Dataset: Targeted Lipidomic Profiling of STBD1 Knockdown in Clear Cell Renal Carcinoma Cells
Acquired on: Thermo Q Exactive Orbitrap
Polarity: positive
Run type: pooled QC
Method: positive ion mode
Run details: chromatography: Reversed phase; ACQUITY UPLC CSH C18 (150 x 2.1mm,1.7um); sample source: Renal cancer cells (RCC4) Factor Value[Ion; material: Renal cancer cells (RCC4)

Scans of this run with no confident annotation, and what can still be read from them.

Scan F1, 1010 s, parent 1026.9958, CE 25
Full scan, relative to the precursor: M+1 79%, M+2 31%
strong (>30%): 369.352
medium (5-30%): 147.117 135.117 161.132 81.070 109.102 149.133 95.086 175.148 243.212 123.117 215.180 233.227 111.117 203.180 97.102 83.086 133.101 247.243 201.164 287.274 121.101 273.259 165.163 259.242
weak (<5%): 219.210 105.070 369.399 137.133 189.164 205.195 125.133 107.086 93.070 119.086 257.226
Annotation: Low-mass fragments fit 147.117 C11H15+, 133.101 C10H13+, 123.117 C9H15+, 121.101 C9H13+, 111.117 C8H15+, 109.102 C8H13+, 97.102 C7H13+, 95.086 C7H11+, 83.086 C6H11+, 81.070 C6H9+.

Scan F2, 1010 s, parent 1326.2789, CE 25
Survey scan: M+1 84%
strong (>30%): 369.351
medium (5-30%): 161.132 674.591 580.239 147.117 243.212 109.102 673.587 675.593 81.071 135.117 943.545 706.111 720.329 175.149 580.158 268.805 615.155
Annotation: Low-mass fragments fit 109.102 C8H13+, 81.071 C6H9+.

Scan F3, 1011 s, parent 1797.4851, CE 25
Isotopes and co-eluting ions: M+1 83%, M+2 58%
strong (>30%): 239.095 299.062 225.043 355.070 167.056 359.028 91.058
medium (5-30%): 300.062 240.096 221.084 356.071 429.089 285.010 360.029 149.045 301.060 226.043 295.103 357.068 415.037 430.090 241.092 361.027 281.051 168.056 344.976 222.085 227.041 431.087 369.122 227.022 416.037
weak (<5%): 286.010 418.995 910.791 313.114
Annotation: Reads as siloxane background ion.

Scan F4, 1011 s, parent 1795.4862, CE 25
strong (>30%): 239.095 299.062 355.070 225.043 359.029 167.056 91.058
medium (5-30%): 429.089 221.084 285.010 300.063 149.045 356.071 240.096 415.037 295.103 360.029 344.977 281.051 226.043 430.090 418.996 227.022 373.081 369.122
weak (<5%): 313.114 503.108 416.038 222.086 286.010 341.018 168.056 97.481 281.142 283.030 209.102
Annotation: Reads as siloxane background ion.

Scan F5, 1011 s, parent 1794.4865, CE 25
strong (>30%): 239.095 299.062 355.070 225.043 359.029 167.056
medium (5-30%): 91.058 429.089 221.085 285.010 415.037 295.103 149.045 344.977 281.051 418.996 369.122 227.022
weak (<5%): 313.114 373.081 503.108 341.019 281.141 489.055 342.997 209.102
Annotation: Reads as siloxane background ion.

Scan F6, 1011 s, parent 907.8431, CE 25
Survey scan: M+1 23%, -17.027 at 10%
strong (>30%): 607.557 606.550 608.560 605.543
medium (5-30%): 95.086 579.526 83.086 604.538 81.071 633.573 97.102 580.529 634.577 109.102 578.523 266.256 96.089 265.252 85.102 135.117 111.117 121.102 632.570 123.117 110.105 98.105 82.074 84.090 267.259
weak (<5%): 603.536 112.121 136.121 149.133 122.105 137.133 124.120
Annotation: Ion formula C56H111N2O6+; adduct and structure open. Another ion of the same compound would help confirm this.

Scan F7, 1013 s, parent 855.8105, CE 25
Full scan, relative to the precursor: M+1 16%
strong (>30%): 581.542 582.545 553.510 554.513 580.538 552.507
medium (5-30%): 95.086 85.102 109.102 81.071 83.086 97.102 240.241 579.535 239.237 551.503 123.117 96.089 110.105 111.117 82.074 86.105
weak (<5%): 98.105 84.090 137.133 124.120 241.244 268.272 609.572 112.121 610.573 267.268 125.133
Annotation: Low-mass fragments fit 123.117 C9H15+, 111.117 C8H15+, 109.102 C8H13+, 97.102 C7H13+, 95.086 C7H11+, 85.102 C6H13+, 83.086 C6H11+, 81.071 C6H9+.

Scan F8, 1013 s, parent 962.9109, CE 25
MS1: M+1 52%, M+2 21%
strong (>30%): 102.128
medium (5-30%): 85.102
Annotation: Ion formula C61H120NO6+; adduct and structure open. Class: Glycerolipids.
Peak assignments: 85.102 = C6H13+
